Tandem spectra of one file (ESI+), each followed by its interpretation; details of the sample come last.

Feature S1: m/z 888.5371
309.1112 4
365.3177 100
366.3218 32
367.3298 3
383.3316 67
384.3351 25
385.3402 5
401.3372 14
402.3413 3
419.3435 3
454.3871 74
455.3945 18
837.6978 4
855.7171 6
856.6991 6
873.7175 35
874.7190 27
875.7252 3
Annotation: Tentative composition C45H78NO16+. Confidence 0.53. Elutes at 21.2 min.
Peaks: 365.3177 C27H41+; 383.3316 C27H43O+; 401.3372 C27H45O2+; 454.3871 C27H52NO4+

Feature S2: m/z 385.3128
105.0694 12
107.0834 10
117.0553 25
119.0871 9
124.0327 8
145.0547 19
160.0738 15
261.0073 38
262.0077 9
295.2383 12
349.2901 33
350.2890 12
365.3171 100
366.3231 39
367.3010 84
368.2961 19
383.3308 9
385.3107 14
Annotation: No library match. No formula scored well. Losses from the precursor: H2O to 367.3010, 2 H2O to 349.2901. By mass alone: 105.0694 C8H9+. Elutes at 21.2 min.

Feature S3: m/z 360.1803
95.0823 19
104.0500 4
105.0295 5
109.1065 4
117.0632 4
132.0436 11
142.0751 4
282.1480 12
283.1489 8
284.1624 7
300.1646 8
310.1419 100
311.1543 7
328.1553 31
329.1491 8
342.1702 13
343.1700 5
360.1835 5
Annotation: Tentative composition C20H26NO5+. Confidence 0.86. Elutes at 21.3 min.
Peaks: 104.0500 C7H6N+; 132.0436 C8H6NO+; 282.1480 C18H20NO2+; 284.1624 C18H22NO2+; 310.1419 C19H20NO3+; 342.1702 C20H24NO4+

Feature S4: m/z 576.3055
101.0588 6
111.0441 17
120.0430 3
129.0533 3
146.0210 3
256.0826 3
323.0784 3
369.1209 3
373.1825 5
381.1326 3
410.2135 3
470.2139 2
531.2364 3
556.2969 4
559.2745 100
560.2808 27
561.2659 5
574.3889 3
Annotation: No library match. No formula scored well. Losses from the precursor: NH3 to 559.2745. By mass alone: 111.0441 C6H7O2+. Elutes at 21.3 min.

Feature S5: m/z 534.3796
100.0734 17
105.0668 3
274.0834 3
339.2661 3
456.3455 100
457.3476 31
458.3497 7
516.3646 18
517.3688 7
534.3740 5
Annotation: Tentative composition C31H52NO6+. Confidence 0.79. Elutes at 21.5 min.
Peaks: 456.3455 C29H46NO3+; 516.3646 C31H50NO5+; 534.3740 C31H52NO6+ precursor

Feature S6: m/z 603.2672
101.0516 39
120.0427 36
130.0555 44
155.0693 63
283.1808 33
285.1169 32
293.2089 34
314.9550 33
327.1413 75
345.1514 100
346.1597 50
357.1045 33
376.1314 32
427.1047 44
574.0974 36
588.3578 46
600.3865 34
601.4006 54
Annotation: Tentative composition C28H43O14+. Another ion of the same compound would help confirm this. Elutes at 21.4 min.

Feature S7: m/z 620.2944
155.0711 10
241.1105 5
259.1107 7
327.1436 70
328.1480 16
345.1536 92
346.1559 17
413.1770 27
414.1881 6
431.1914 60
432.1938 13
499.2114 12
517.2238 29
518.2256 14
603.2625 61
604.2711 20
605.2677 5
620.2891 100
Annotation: [M+NH4]+ of C28H42O14; best candidate, uncertain: CC1CC(=O)OC(C)CC(=O)OC(C)CC(=O)OC(C)CC(=O)OC(C)CC(=O)OC(C)CC(=O)OC(C)CC(=O)O1. Confidence 0.64. Elutes at 21.4 min.
Peaks: 155.0711 C11H9N+•; 259.1107 C19H15O+; 327.1436 C16H23O7+; 345.1536 C16H25O8+; 413.1770 C20H29O9+; 431.1914 C20H31O10+; 517.2238 C24H37O12+; 603.2625 C28H43O14+; 604.2711 C28H44O14+•; 620.2891 C28H46NO14+ precursor
Candidates for C28H42O14 [M+NH4]+, with the chance of each: CC1CC(=O)OC(C)CC(=O)OC(C)CC(=O)OC(C)CC(=O)OC(C)CC(=O)OC(C)CC(=O)OC(C)CC(=O)O1: 0.64; CCC1OC(=O)C(CC)OC(=O)C(CC)OC(=O)C(CC)OC(=O)C(CC)OC(=O)C(CC)OC(=O)C(CC)OC1=O: 0.04; something else: 0.32

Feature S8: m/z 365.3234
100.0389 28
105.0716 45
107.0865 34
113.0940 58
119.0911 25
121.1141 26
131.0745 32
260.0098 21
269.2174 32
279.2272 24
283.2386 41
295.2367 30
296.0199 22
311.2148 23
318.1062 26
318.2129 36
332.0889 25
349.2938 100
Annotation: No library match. No formula scored well. By mass alone: 100.0389 C4H6NO2+. Elutes at 21.2 min.

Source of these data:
Organism: Paracoccus homiensis
Mass spectrometer: micrOTOF-Q II
Preparation in this study: Cultures in A1 liquid medium extracted with ethyl acetate; reverse phase C18 LC-MS on micrOTOF-Q II, electrospray positive mode.
Method: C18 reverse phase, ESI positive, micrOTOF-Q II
Material: bacterial culture extract
Insecticidal activity class: C
Extract: ethyl acetate
Medium: A1 liquid medium
Dataset: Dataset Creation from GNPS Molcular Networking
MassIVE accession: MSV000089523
